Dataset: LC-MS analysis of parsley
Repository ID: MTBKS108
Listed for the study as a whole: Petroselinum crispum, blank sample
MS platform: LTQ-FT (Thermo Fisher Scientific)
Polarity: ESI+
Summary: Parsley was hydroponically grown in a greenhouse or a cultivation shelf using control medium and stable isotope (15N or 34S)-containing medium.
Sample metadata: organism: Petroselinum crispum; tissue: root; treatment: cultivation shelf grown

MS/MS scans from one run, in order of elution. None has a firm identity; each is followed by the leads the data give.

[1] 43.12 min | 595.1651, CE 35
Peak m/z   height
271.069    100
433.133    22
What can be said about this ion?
Composition C27H31O15+; not identified further. This scan alone may not settle the call. Much of the strong signal is not assigned to this ion.

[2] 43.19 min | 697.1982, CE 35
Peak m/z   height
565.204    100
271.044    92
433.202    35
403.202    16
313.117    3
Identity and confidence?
Candidate ion formulas, none certain: C32H33N4O14+ (score 0.10, explains 87%).

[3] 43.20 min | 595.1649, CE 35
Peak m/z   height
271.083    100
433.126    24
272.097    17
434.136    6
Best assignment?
Composition C27H31O15+; not identified further. This scan alone may not settle the call.

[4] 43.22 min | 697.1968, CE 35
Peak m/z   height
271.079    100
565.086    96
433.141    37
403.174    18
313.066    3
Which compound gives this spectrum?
Candidate ion formulas, none certain: C25H38N4O17P+ (score 0.09, explains 92%).

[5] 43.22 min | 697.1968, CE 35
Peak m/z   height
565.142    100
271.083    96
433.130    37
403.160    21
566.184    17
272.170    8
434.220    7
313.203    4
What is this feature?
Candidate ion formulas, none certain: C23H43N2O18P2+ (score 0.12, explains 95%).

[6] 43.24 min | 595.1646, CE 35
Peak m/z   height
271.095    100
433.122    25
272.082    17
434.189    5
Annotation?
Tentative composition C27H31O15+. This scan alone may not settle the call. (p = 0.89).
Assigned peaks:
  271.095 = C16H15O4+

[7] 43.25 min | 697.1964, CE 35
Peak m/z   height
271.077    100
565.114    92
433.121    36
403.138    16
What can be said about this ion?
Candidate ion formulas, none certain: C25H38N4O17P+ (score 0.36, explains 94%).

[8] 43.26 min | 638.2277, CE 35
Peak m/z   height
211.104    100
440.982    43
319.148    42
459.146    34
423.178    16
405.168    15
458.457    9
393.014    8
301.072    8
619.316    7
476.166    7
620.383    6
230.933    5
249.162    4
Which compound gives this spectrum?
Tentative composition C26H40NO17+. This scan alone may not settle the call. (p = 0.71).
Assigned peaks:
  393.014 = C9H13O17+
  319.148 = C25H19+

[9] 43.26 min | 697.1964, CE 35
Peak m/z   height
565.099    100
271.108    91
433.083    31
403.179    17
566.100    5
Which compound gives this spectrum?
Candidate ion formulas, none certain: C25H38N4O17P+ (score 0.11, explains 97%).

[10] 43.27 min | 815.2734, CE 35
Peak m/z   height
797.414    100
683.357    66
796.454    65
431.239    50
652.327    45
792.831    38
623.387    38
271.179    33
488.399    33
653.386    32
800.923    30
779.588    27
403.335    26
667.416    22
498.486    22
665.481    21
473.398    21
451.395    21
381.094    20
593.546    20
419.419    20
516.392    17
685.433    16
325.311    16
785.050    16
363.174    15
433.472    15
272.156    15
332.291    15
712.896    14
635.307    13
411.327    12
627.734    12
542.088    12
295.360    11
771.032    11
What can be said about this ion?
Tentative composition C38H48NaO18+. Much of the strong signal is not assigned to this ion.

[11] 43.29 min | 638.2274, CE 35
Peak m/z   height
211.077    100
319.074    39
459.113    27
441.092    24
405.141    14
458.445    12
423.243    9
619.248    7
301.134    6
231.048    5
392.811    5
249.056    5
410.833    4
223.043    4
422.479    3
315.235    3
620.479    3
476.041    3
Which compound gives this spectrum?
Tentative composition C26H40NO17+. This scan alone may not settle the call.

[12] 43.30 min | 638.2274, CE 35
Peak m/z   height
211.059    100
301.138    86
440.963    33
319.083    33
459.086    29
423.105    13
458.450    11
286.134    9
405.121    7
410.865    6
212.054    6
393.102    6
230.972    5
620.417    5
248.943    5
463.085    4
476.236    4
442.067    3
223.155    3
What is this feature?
Tentative composition C26H40NO17+. This scan alone may not settle the call. (p = 0.80).
Assigned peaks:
  459.086 = C14H21NO16+•
  393.102 = C15H21O12+
  319.083 = C19H13NO4+•
  211.059 = C10H11O5+

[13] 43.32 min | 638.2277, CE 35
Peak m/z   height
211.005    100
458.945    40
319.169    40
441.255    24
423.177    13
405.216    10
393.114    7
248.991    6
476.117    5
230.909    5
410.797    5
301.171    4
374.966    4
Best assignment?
Tentative composition C26H40NO17+. This scan alone may not settle the call. Much of the strong signal is not assigned to this ion.

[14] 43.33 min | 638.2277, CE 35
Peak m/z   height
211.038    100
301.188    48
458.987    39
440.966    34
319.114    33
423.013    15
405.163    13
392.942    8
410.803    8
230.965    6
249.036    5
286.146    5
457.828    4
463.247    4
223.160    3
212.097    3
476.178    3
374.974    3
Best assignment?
Tentative composition C26H40NO17+. This scan alone may not settle the call.

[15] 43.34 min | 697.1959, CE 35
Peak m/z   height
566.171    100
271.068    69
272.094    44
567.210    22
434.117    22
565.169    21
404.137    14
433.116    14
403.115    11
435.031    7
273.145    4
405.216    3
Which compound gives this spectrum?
Candidate ion formulas, none certain: C25H38N4O17P+ (score 0.14, explains 100%).

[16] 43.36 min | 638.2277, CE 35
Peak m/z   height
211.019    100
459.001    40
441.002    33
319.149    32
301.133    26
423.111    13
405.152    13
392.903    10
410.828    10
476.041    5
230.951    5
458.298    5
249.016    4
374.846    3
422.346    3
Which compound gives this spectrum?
Tentative composition C26H40NO17+. This scan alone may not settle the call. (p = 0.80).
Assigned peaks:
  441.002 = C12H11NO17+•
  319.149 = C25H19+
